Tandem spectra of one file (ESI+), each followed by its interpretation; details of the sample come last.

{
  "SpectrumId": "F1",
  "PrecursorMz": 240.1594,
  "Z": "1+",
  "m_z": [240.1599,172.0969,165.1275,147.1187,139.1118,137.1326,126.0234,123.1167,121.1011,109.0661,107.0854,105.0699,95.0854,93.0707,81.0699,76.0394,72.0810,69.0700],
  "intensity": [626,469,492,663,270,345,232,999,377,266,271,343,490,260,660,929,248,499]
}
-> Likely formula C13H21NO3 ([M+H]+, ion C13H22NO3+). Likely class: Carboxylic acids and derivatives. Retention 2.7 min.
Candidates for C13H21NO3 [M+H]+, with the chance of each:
CC(C)=CCCC(C)=CCC(=O)NCC(=O)O (in silico), p=10%
C=C(C)C(CC=C(C)C)CC(=O)NCC(=O)O (in silico), p=4%
something else, p=86%
Peak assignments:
69.0700 C5H9+
72.0810 C4H10N+
76.0394 C2H6NO2+
81.0699 C6H9+
93.0707 C7H9+
95.0854 C7H11+
105.0699 C8H9+
107.0854 C8H11+
109.0661 C7H9O+
121.1011 C9H13+
123.1167 C9H15+
137.1326 C10H17+
139.1118 C9H15O+
165.1275 C11H17O+
172.0969 C8H14NO3+
240.1599 C13H22NO3+ (precursor)

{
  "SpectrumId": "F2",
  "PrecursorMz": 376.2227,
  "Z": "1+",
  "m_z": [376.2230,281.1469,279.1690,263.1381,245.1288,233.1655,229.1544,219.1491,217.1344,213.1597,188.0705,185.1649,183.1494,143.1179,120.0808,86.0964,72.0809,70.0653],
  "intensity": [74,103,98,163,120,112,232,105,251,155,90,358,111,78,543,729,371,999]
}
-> Likely formula C20H29N3O4 ([M+H]+, ion C20H30N3O4+). Retention 2.7 min.
Peak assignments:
70.0653 C4H8N+
72.0809 C4H10N+
86.0964 C5H12N+
120.0808 C8H10N+
143.1179 C7H15N2O+
183.1494 C10H19N2O+
185.1649 C10H21N2O+
188.0705 C11H10NO2+
213.1597 C11H21N2O2+
217.1344 C13H17N2O+
219.1491 C13H19N2O+
229.1544 C11H21N2O3+
233.1655 C14H21N2O+
245.1288 C14H17N2O2+
263.1381 C14H19N2O3+
279.1690 C15H23N2O3+
376.2230 C20H30N3O4+ (precursor)

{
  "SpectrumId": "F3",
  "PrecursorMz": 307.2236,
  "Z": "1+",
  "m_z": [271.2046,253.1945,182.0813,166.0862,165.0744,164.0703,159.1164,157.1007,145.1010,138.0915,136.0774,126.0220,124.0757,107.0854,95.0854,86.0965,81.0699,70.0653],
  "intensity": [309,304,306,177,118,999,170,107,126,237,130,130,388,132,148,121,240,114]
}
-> Neutral losses: 2 H2O to 271.2046. Fragments with one fitting formula: 107.0854 C8H11+, 95.0854 C7H11+, 86.0965 C5H12N+, 81.0699 C6H9+, 70.0653 C4H8N+. Retention 2.7 min.

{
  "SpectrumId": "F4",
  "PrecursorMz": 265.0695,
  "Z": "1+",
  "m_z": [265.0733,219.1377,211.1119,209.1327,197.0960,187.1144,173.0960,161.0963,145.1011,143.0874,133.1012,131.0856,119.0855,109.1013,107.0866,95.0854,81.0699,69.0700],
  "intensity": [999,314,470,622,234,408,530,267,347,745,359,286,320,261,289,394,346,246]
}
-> Fragments with one fitting formula: 131.0856 C10H11+, 119.0855 C9H11+, 109.1013 C8H13+, 107.0866 C8H11+, 95.0854 C7H11+, 81.0699 C6H9+, 69.0700 C5H9+. Retention 2.8 min.

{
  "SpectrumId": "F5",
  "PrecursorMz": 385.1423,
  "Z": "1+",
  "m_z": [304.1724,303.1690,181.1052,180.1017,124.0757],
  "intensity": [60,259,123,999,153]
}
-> Ranked ion formulas (unconfirmed): C17H25N2O6S+ 0.20. Retention 2.7 min.

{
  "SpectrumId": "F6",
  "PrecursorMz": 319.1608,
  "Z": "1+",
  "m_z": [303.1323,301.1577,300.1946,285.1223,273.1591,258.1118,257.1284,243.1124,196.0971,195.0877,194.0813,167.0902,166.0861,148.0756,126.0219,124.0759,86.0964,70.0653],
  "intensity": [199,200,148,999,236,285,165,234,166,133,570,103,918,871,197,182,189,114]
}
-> Fragments with one fitting formula: 86.0964 C5H12N+, 70.0653 C4H8N+. Possible markers: 86.0964 (leucine or isoleucine immonium). Retention 2.7 min.

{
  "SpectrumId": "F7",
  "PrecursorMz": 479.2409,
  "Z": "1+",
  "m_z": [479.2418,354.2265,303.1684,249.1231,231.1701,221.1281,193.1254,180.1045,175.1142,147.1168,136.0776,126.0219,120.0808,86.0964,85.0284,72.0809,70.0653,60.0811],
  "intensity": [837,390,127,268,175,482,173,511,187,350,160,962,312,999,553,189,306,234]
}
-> Fragments with one fitting formula: 147.1168 C11H15+, 120.0808 C8H10N+, 86.0964 C5H12N+, 85.0284 C4H5O2+, 72.0809 C4H10N+, 70.0653 C4H8N+, 60.0811 C3H10N+. Possible markers: 120.0808 (phenylalanine immonium), 86.0964 (leucine or isoleucine immonium), 85.0284 (the acylcarnitine marker). Retention 2.7 min.

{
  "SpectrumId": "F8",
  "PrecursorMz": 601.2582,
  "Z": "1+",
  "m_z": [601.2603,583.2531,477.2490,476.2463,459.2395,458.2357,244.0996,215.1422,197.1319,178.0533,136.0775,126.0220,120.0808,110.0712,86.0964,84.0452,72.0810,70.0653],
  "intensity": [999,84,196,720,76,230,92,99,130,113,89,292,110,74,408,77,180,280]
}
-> Fragments with one fitting formula: 120.0808 C8H10N+, 86.0964 C5H12N+, 84.0452 C4H6NO+, 72.0810 C4H10N+, 70.0653 C4H8N+. Possible markers: 120.0808 (phenylalanine immonium), 86.0964 (leucine or isoleucine immonium), 70.0653 (proline immonium). Retention 2.7 min.

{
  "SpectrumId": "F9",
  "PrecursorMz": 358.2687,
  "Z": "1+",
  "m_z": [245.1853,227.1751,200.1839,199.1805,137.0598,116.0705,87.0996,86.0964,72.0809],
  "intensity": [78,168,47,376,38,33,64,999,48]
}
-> Likely formula C18H35N3O4 ([M+H]+, ion C18H36N3O4+). Retention 2.7 min.
Candidates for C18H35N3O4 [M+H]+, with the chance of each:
Leu-leu-leu, CC(C)CC(N)C(=O)NC(CC(C)C)C(=O)NC(CC(C)C)C(=O)O, p=15%
Ile-Ile-Ile, CCC(C)C(N)C(=O)NC(C(=O)NC(C(=O)O)C(C)CC)C(C)CC, p=4%
something else, p=81%
Peak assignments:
72.0809 C4H10N+
86.0964 C5H12N+
199.1805 C11H23N2O+
227.1751 C12H23N2O2+
245.1853 C12H25N2O3+

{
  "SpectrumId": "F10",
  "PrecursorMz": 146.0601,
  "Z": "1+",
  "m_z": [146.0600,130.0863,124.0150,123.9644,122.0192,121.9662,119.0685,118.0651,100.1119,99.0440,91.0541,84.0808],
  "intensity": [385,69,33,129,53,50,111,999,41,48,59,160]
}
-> Ion formula C9H8NO+; adduct and structure open. Likely class: Indoles and derivatives. A better scan would help confirm this. Retention 2.7 min.
Peak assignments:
91.0541 C7H7+
118.0651 C8H8N+
146.0600 C9H8NO+ (precursor)

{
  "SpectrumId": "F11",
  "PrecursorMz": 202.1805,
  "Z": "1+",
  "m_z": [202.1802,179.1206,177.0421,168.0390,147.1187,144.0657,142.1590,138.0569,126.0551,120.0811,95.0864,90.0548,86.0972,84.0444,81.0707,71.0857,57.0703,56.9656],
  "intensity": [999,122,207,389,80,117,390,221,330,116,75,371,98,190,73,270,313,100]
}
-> Likely formula C11H23NO2 ([M+H]+, ion C11H24NO2+). Retention 2.7 min.
Peak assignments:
57.0703 C4H9+
71.0857 C5H11+
81.0707 C6H9+
84.0444 C4H6NO+
86.0972 C5H12N+
90.0548 C3H8NO2+
95.0864 C7H11+
142.1590 C9H20N+
202.1802 C11H24NO2+ (precursor)

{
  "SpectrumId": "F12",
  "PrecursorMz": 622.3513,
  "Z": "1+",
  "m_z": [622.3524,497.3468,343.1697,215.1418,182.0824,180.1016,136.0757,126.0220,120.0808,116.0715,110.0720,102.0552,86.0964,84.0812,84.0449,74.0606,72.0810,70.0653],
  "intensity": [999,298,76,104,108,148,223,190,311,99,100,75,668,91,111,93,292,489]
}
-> Fragments with one fitting formula: 120.0808 C8H10N+, 116.0715 C5H10NO2+, 102.0552 C4H8NO2+, 86.0964 C5H12N+, 84.0812 C5H10N+, 84.0449 C4H6NO+, 74.0606 C3H8NO+, 72.0810 C4H10N+, 70.0653 C4H8N+. Possible markers: 120.0808 (phenylalanine immonium), 86.0964 (leucine or isoleucine immonium), 84.0449 (glutamate or glutamine fragment). Retention 2.7 min.

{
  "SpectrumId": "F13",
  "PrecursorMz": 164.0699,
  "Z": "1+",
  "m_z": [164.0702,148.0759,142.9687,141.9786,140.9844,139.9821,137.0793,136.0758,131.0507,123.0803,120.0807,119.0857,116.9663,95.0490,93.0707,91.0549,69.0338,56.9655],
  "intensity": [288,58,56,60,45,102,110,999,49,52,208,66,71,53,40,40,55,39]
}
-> Tentatively Tyrosine, NC(Cc1ccc(O)cc1)C(=O)O or a related isomer (C9H11NO3, [M+H-H2O]+). Retention 2.7 min.
Candidates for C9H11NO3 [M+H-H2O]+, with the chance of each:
Tyrosine, NC(Cc1ccc(O)cc1)C(=O)O, p=7%
3-Hydroxyphenylalanine, NC(Cc1cccc(O)c1)C(=O)O, p=3%
something else, p=90%
Peak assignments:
69.0338 C4H5O+
93.0707 C7H9+
95.0490 C6H7O+
120.0807 C8H10N+
136.0758 C8H10NO+
164.0702 C9H10NO2+ (precursor)

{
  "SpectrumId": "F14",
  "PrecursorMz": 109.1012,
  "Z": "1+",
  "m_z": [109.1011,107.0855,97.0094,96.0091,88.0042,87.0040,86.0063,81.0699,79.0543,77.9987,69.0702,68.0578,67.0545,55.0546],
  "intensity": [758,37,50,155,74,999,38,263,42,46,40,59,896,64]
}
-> Ion formula C8H13+; adduct and structure open. Retention 2.8 min.
Peak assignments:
55.0546 C4H7+
67.0545 C5H7+
69.0702 C5H9+
79.0543 C6H7+
81.0699 C6H9+
109.1011 C8H13+ (precursor)

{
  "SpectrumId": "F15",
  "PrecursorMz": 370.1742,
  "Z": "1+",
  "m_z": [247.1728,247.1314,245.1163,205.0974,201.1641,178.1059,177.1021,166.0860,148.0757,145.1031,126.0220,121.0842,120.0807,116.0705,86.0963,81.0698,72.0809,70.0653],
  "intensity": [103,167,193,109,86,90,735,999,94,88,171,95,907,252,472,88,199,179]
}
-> Tentatively Gly-Phe-Phe, NCC(=O)NC(Cc1ccccc1)C(=O)NC(Cc1ccccc1)C(=O)O or a related isomer (C20H23N3O4, [M+H]+). Likely class: Carboxylic acids and derivatives. Retention 2.8 min.
Candidates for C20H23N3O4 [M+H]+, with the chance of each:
Gly-Phe-Phe, NCC(=O)NC(Cc1ccccc1)C(=O)NC(Cc1ccccc1)C(=O)O, p=64%
Phe-Gly-Phe, NC(Cc1ccccc1)C(=O)NCC(=O)NC(Cc1ccccc1)C(=O)O, p=5%
something else, p=31%
Peak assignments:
70.0653 C4H8N+
72.0809 C4H10N+
81.0698 C6H9+
86.0963 C5H12N+
116.0705 C5H10NO2+
120.0807 C8H10N+
148.0757 C9H10NO+
166.0860 C9H12NO2+
177.1021 C10H13N2O+
201.1641 C15H21+
205.0974 C11H13N2O2+
245.1163 C15H17O3+

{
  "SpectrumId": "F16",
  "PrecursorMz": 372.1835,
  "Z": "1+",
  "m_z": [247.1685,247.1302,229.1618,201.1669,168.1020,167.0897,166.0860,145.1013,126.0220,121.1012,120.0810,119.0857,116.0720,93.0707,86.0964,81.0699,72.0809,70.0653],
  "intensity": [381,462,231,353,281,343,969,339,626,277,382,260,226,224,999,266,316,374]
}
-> Ion formula probably C18H30NO5S+. A better scan would help confirm this. Retention 2.7 min.
Peak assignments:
70.0653 C4H8N+
72.0809 C4H10N+
81.0699 C6H9+
86.0964 C5H12N+
93.0707 C7H9+
119.0857 C9H11+
120.0810 C8H10N+
121.1012 C9H13+
126.0220 C2H8NO3S+
145.1013 C11H13+
166.0860 C9H12NO2+
168.1020 C9H14NO2+
201.1669 C12H25S+
229.1618 C13H25OS+
247.1685 C16H23O2+

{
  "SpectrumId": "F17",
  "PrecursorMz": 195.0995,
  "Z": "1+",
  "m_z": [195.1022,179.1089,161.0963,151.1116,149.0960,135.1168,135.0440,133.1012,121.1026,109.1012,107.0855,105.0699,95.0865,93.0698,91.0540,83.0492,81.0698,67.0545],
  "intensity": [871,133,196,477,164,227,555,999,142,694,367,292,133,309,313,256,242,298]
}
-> Fragments with one fitting formula: 109.1012 C8H13+, 95.0865 C7H11+, 91.0540 C7H7+, 81.0698 C6H9+, 67.0545 C5H7+. Possible markers: 91.0540 (benzyl or tropylium). Retention 2.8 min.

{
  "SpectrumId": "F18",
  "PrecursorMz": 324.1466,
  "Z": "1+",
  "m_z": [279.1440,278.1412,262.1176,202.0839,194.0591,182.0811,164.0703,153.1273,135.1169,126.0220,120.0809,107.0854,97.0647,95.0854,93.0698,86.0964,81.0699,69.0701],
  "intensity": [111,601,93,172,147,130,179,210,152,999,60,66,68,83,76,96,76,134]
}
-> Likely formula C13H25NO6S ([M+H]+, ion C13H26NO6S+). Retention 2.7 min.
Candidates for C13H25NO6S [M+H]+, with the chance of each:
O=C(O)CCCCCCCCCC(=O)NCCS(=O)(=O)O (in silico), p=14%
something else, p=86%
Peak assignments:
69.0701 C5H9+
81.0699 C6H9+
86.0964 C5H12N+
93.0698 C7H9+
95.0854 C7H11+
97.0647 C6H9O+
107.0854 C8H11+
120.0809 C8H10N+
126.0220 C2H8NO3S+
135.1169 C10H15+
153.1273 C10H17O+
164.0703 C9H10NO2+
278.1412 C12H24NO4S+

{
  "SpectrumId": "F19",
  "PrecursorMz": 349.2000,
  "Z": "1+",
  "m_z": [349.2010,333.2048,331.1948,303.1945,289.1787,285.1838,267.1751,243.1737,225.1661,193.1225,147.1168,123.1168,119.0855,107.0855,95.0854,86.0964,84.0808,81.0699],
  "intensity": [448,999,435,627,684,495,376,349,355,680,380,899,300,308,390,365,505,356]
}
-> Neutral losses: CH2O2 to 303.1945, C2H4O2 to 289.1787, CH2O2 + H2O to 285.1838. Fragments with one fitting formula: 147.1168 C11H15+, 123.1168 C9H15+, 119.0855 C9H11+, 107.0855 C8H11+, 95.0854 C7H11+, 86.0964 C5H12N+, 84.0808 C5H10N+, 81.0699 C6H9+. Possible markers: 86.0964 (leucine or isoleucine immonium), 84.0808 (lysine or pipecolate immonium). Retention 2.8 min.

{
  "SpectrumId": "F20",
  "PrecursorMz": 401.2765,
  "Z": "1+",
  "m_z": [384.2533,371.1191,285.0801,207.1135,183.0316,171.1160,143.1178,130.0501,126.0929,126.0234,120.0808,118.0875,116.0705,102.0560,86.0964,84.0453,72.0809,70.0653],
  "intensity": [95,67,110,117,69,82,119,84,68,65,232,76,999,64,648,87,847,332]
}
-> Likely formula C19H36N4O5 ([M+H]+, ion C19H37N4O5+). Likely class: Polypeptides. A better scan would help confirm this. Retention 2.7 min.
Peak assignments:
70.0653 C4H8N+
72.0809 C4H10N+
84.0453 C4H6NO+
86.0964 C5H12N+
102.0560 C4H8NO2+
116.0705 C5H10NO2+
118.0875 C5H12NO2+
120.0808 C8H10N+
130.0501 C5H8NO3+
143.1178 C7H15N2O+
171.1160 C13H15+
207.1135 C11H15N2O2+

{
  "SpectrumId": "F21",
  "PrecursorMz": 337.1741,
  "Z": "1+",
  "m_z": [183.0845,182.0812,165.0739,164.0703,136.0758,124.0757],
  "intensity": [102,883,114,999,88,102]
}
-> Likely formula C17H24N2O5 ([M+H]+, ion C17H25N2O5+). A better scan would help confirm this. Retention 2.7 min.
Peak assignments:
124.0757 C7H10NO+
136.0758 C8H10NO+
164.0703 C9H10NO2+
182.0812 C9H12NO3+

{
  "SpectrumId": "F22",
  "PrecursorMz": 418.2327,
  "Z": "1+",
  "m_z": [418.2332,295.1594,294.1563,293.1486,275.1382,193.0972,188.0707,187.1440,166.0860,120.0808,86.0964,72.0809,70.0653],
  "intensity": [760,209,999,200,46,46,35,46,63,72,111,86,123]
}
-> Fragments with one fitting formula: 120.0808 C8H10N+, 86.0964 C5H12N+, 72.0809 C4H10N+, 70.0653 C4H8N+. Ranked ion formulas (unconfirmed): C22H32N3O5+ 0.13. Retention 2.7 min.

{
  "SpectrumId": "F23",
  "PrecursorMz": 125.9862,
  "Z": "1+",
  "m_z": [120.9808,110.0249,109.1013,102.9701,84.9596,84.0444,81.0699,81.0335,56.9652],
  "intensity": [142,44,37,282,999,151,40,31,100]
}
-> Likely calcium adduct ion: CaC3H4NO2+. Retention 2.7 min.

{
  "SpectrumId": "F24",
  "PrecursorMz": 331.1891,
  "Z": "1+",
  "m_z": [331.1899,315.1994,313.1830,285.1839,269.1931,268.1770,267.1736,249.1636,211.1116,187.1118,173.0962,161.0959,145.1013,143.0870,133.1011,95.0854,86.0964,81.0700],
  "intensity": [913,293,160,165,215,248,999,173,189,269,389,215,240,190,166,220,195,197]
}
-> Neutral losses: CH2O2 to 285.1839, CH2O2 + H2O to 267.1736. Fragments with one fitting formula: 145.1013 C11H13+, 133.1011 C10H13+, 95.0854 C7H11+, 86.0964 C5H12N+, 81.0700 C6H9+. Possible markers: 86.0964 (leucine or isoleucine immonium). Retention 2.8 min.

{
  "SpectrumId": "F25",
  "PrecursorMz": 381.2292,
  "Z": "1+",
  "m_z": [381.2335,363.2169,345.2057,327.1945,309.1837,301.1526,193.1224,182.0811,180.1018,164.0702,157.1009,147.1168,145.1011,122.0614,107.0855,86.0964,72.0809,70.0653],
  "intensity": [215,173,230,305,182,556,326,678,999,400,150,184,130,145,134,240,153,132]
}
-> Neutral losses: H2O to 363.2169. Fragments with one fitting formula: 157.1009 C12H13+, 147.1168 C11H15+, 145.1011 C11H13+, 107.0855 C8H11+, 86.0964 C5H12N+, 72.0809 C4H10N+, 70.0653 C4H8N+. Possible markers: 86.0964 (leucine or isoleucine immonium). Retention 2.7 min.

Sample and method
Species: Mus musculus
Mass spectrometer: Q-Exactive
Study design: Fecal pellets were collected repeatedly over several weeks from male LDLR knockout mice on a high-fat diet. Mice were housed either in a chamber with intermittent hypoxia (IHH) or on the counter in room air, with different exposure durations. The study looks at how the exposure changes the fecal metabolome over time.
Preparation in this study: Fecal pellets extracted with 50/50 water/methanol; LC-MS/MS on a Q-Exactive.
Sample metadata: dose: 4 weeks; extract: 50/50 water/methanol; setting: On counter; time: collection 6; genotype: LDLR knockout; medium: high-fat diet; treatment: room air control; latitude and longitude as deposited: 32.84 N, 117.26 W; material: feces; cage: 12
Title: Mouse Fecal Metabolites
